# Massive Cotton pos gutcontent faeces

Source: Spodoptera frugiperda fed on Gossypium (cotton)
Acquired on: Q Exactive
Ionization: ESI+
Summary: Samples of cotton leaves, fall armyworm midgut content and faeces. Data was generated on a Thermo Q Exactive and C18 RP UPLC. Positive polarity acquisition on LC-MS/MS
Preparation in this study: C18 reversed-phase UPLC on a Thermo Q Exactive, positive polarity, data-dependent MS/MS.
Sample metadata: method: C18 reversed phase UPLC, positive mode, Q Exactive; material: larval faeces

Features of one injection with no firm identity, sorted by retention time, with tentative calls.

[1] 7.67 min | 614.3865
72.0814 (16, C4H10N+), 86.0970 (100, C5H12N+), 143.1180 (13, C7H15N2O+), 171.1129 (21, C8H15N2O2+), 185.1651 (6, C10H21N2O+), 186.1236 (4, C8H16N3O2+), 198.0762 (4, C9H12NO4+), 213.1597 (3), 214.1189 (16, C9H16N3O3+), 215.1028 (9, C9H15N2O4+), 225.1594 (3), 226.8684 (3), 232.1295 (16, C9H18N3O4+), 239.1759 (7, C13H23N2O2+), 255.7292 (2), 270.1815 (3), 272.1252 (4), 284.1967 (52), 331.1974 (14, C12H25N7O4+•), 355.2696 (7), 383.2652 (15), 385.2092 (5, C17H29N4O6+), 473.0468 (3), 480.2785 (4), 497.3082 (3), 498.2915 (5), 531.7444 (3), 597.3555 (3)
Assignment: Ion C28H52N7O8+, likely [M+H]+ of C28H51N7O8; structure open. (p = 0.82).
Possible structures for C28H51N7O8 [M+H]+ (probability): 0.11 CC(C)CC(N)C(=O)NC(CC(C)C)C(=O)NCC(=O)NC(C(=O)NC(CC(N)=O)C(=O)NC(C(=O)O)C(C)C)C(C)C (in silico); 0.05 CCC(C)C(NC(=O)C(NC(=O)C(NC(=O)CNC(=O)CNC(=O)C(N)C(C)C)C(C)C)C(C)C)C(=O)NC(C)C(=O)O; 0.84 other

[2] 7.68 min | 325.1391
69.0341 (4, C4H5O+), 71.0498 (2), 75.0267 (3), 81.0341 (10, C5H5O+), 93.0371 (3), 99.0447 (7, C5H7O2+), 114.0918 (2), 117.0548 (3), 131.1181 (2), 175.0868 (7, C10H11N2O+), 191.0816 (100, C10H11N2O2+), 289.1179 (3), 301.8969 (3), 307.1288 (42, C15H19N2O5+), 325.1393 (33, C15H21N2O6+ (precursor))
Assignment: Likely Quinoxalinedione + 2Methyl +, Cc1cc2[nH]c(=O)c(=O)n(CC(O)C(O)C(O)CO)c2cc1C (C15H20N2O6, [M+H]+). Class: Diazanaphthalenes. (p = 0.83).
Possible structures for C15H20N2O6 [M+H]+ (probability): 0.83 Quinoxalinedione + 2Methyl +, Cc1cc2[nH]c(=O)c(=O)n(CC(O)C(O)C(O)CO)c2cc1C; 0.17 other

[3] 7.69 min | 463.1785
61.9644 (4), 179.8871 (4), 185.0421 (13, C6H10NaO5+), 192.2266 (4), 203.0522 (16), 222.7808 (4), 247.0513 (4), 288.8654 (5), 301.1256 (65, C12H22NaO7+), 388.1296 (4), 463.1785 (100, C18H32NaO12+ (precursor))
Assignment: Best ion formula, uncertain: C18H32NaO12+. This ion alone may not settle the call. (p = 0.70)

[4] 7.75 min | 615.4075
70.0658 (57, C4H8N+), 72.0814 (35, C4H10N+), 86.0970 (100, C5H12N+), 120.0810 (19, C8H10N+), 132.1020 (8, C6H14NO2+), 155.1178 (9, C8H15N2O+), 157.1334 (8, C8H17N2O+), 171.1126 (23, C8H15N2O2+), 173.1284 (73, C8H17N2O2+), 183.1130 (9, C9H15N2O2+), 185.1650 (78, C10H21N2O+), 201.1234 (67, C9H17N2O3+), 203.1393 (36, C9H19N2O3+), 213.1598 (66, C11H21N2O2+), 272.1606 (27, C12H22N3O4+), 284.1971 (12, C14H26N3O3+), 296.1971 (79, C15H26N3O3+), 314.2071 (43, C13H26N6O3+•), 367.2329 (14, C17H35O8+), 367.2706 (11), 385.2439 (17), 385.2798 (12), 395.2664 (39), 403.2549 (15, C18H35N4O6+), 413.2751 (22), 466.3014 (20), 484.3121 (18), 615.4059 (8, C29H55N6O8+ (precursor))
Assignment: Best ion formula, uncertain: C29H55N6O8+. (p = 0.59)

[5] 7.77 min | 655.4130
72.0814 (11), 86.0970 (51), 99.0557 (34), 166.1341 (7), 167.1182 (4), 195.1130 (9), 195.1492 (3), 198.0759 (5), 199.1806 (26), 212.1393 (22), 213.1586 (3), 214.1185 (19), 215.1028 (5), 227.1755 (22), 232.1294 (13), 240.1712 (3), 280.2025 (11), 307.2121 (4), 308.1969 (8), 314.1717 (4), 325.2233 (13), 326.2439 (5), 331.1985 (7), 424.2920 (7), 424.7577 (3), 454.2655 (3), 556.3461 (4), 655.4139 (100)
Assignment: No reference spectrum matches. No formula scored well. Low-mass fragments fit 167.1182 C9H15N2O+, 166.1341 C9H16N3+, 99.0557 C4H7N2O+, 86.0970 C5H12N+, 72.0814 C4H10N+.

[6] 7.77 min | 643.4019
70.0658 (58, C4H8N+), 82.0133 (5), 86.0970 (17, C5H12N+), 90.8893 (5), 127.0597 (4), 183.1493 (100, C10H19N2O+), 185.0197 (4, C6H5N2O5+), 187.1442 (18, C9H19N2O2+), 199.1806 (6, C11H23N2O+), 204.1812 (5), 211.1440 (79, C11H19N2O2+), 215.1390 (20, C10H19N2O3+), 219.1340 (10, C9H19N2O4+), 263.0731 (5), 312.1920 (11, C15H26N3O4+), 322.3320 (5), 324.2278 (30, C15H28N6O2+•), 376.3837 (5), 407.2651 (6), 425.2766 (10), 429.2709 (70, C20H37N4O6+), 520.3508 (6)
Assignment: Ion C30H55N6O9+, likely [M+H]+ of C30H54N6O9; structure open. (p = 0.71).
Possible structures for C30H54N6O9 [M+H]+ (probability): 0.08 CC(C)CC(NC(=O)C(CC(C)C)NC(=O)C(CC(C)C)NC(=O)C1CCCN1C(=O)C(N)C(C)O)C(=O)NC(CO)C(=O)O; 0.08 CCC(C)C(NC(=O)C(CC(C)C)NC(=O)C1CCCN1C(=O)C(N)C(C)O)C(=O)NC(CC(C)C)C(=O)NC(CO)C(=O)O (in silico); 0.06 CC(C)CC(NC(=O)C(NC(=O)C(NC(=O)C(CC(C)C)NC(=O)C1CCCN1C(=O)C(N)C(C)O)C(C)C)C(C)O)C(=O)O; 0.04 CCC(C)C(NC(=O)C(CC(C)C)NC(=O)C1CCCN1C(=O)C(NC(=O)C(N)C(C)O)C(C)C)C(=O)NC(C(=O)O)C(C)O (in silico); 0.74 other

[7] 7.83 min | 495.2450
53.0824 (3), 56.0411 (4), 58.0256 (4), 58.0656 (4), 74.0606 (34, C3H8NO+), 75.9599 (4), 86.0970 (25, C5H12N+), 120.0808 (7, C8H10N+), 166.0861 (34, C9H12NO2+), 201.1232 (100, C9H17N2O3+), 216.0781 (12, C11H10N3O2+), 216.0908 (5), 221.1279 (6), 229.1182 (42, C10H17N2O4+), 249.1226 (15), 250.9130 (4), 267.1339 (58, C13H19N2O4+), 284.1593 (5), 290.3391 (5), 330.1658 (19, C14H24N3O6+), 395.0033 (5), 419.7575 (5), 431.2282 (6), 477.2329 (13)
Assignment: Ion C23H35N4O8+, likely [M+H]+ of C23H34N4O8; structure open. (p = 0.71)

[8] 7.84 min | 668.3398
84.0449 (4, C4H6NO+), 86.0970 (19, C5H12N+), 87.0559 (4, C3H7N2O+), 101.0714 (3), 120.0810 (100, C8H10N+), 155.1178 (3), 165.1023 (48, C9H13N2O+), 166.0864 (3), 183.1129 (7, C9H15N2O2+), 200.1392 (46, C9H18N3O2+), 225.0978 (3), 226.0822 (7, C9H12N3O4+), 228.1345 (25, C10H18N3O3+), 242.0816 (5, C14H12NO3+), 243.1090 (9), 259.1076 (24, C14H15N2O3+), 276.1343 (82, C14H18N3O3+), 294.1445 (4), 311.1716 (3), 373.1508 (12), 384.1884 (3), 390.1771 (53, C18H24N5O5+), 393.2128 (5), 458.2400 (5, C23H32N5O5+), 475.2660 (22, C20H37N5O8+•), 486.2352 (4, C24H32N5O6+), 503.2613 (21, C24H35N6O6+), 668.3395 (3, C33H46N7O8+ (precursor))
Assignment: Ion C33H46N7O8+, likely [M+H]+ of C33H45N7O8; structure open. (p = 0.73).
Possible structures for C33H45N7O8 [M+H]+ (probability): 0.04 CC(NC(=O)C(CCC(N)=O)NC(=O)C(N)Cc1ccccc1)C(=O)NCC(=O)NC(C(=O)NC(Cc1ccccc1)C(=O)O)C(C)C (in silico); 0.04 CC(C)CC(NC(=O)C(N)CC(N)=O)C(=O)NC(Cc1ccccc1)C(=O)NC(C)C(=O)NCC(=O)NC(Cc1ccccc1)C(=O)O (in silico); 0.03 CCC(C)C(NC(=O)C(N)CC(N)=O)C(=O)NC(Cc1ccccc1)C(=O)NC(CCC(N)=O)C(=O)NC(Cc1ccccc1)C(=O)O (in silico); 0.89 other

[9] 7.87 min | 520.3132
83.0611 (6, C4H7N2+), 84.0449 (31, C4H6NO+), 86.0970 (52, C5H12N+), 101.0714 (76, C4H9N2O+), 120.0811 (71, C8H10N+), 132.1021 (14, C6H14NO2+), 172.1759 (6), 197.1283 (26, C10H17N2O2+), 217.2018 (6), 217.2126 (13), 233.1651 (56, C14H21N2O+), 242.1499 (100, C11H20N3O3+), 243.1340 (63, C11H19N2O4+), 260.1602 (52), 261.1597 (28, C15H21N2O2+), 291.9119 (7), 334.3776 (7), 343.6504 (6), 354.7408 (6), 377.2140 (6), 389.2181 (24), 393.0644 (5), 400.1533 (6), 400.9460 (5), 424.7939 (6), 468.0596 (6)
Assignment: Ion C26H42N5O6+, likely [M+H]+ of C26H41N5O6; structure open. (p = 0.71)

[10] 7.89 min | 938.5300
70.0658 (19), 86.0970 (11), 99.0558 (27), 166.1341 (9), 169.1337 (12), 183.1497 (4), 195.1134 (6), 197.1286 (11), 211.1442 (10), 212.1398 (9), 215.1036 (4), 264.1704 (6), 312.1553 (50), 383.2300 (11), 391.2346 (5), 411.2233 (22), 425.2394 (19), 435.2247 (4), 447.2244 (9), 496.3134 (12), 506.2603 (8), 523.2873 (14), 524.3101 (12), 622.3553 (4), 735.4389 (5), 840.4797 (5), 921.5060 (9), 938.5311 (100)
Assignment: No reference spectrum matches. No formula scored well. Mass differences fit NH3 to 921.5060. Low-mass fragments fit 169.1337 C9H17N2O+, 166.1341 C9H16N3+, 99.0558 C4H7N2O+, 86.0970 C5H12N+, 70.0658 C4H8N+.

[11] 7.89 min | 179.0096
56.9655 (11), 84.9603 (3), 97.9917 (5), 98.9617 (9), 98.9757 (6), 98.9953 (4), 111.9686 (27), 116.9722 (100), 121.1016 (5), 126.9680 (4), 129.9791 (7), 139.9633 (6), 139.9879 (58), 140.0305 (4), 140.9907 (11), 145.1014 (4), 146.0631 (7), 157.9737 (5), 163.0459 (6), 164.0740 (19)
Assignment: Likely inorganic or metal-containing ion. (p = 0.80)

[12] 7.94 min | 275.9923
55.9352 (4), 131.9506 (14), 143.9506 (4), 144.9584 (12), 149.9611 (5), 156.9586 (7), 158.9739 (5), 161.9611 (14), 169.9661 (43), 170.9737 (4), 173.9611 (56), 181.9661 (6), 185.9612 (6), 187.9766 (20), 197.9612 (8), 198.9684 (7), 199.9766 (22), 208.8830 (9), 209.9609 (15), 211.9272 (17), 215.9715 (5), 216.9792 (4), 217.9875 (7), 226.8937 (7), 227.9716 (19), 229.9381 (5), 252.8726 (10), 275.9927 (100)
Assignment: Likely inorganic or metal-containing ion. (p = 0.80)

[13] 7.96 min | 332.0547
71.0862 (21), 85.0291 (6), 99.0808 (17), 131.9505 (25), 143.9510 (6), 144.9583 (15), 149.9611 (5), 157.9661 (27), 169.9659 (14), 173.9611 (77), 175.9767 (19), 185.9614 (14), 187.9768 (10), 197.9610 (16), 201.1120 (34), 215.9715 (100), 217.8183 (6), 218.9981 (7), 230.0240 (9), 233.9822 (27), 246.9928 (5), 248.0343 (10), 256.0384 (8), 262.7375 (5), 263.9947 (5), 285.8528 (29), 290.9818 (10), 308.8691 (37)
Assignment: Likely inorganic or metal-containing ion. (p = 0.80)

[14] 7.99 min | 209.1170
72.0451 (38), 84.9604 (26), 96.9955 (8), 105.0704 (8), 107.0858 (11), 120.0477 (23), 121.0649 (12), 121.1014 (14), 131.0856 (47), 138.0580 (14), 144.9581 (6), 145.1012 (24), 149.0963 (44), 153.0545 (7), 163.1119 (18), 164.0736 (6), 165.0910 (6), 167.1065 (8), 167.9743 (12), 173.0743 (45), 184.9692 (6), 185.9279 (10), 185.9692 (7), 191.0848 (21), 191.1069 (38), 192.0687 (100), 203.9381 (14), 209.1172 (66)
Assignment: Ion formula C12H17O3+; adduct and structure open.

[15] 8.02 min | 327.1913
71.0862 (8, C5H11+), 72.0815 (8, C4H10N+), 77.0059 (13), 79.0550 (7, C6H7+), 85.0289 (13, C4H5O2+), 95.0165 (17), 97.0291 (5, C5H5O2+), 105.0703 (12, C8H9+), 113.1077 (6, C6H13N2+), 114.0917 (33, C6H12NO+), 119.0494 (16, C8H7O+), 129.0547 (7, C6H9O3+), 131.1179 (67, C6H15N2O+), 133.0648 (47, C9H9O+), 137.0597 (21, C8H9O2+), 151.0754 (12, C9H11O2+), 157.0968 (9, C7H13N2O2+), 161.0599 (21, C10H9O2+), 179.0701 (35, C10H11O3+), 197.0809 (15, C10H13O4+), 217.8938 (6), 250.1441 (21, C14H20NO3+), 265.1907 (14), 267.1706 (6, C14H23N2O3+), 268.1543 (11, C14H22NO4+), 303.8924 (17), 309.1815 (21, C16H25N2O4+), 327.1913 (100, C16H27N2O5+ (precursor))
Assignment: Best ion formula, uncertain: C16H27N2O5+. (p = 0.80)
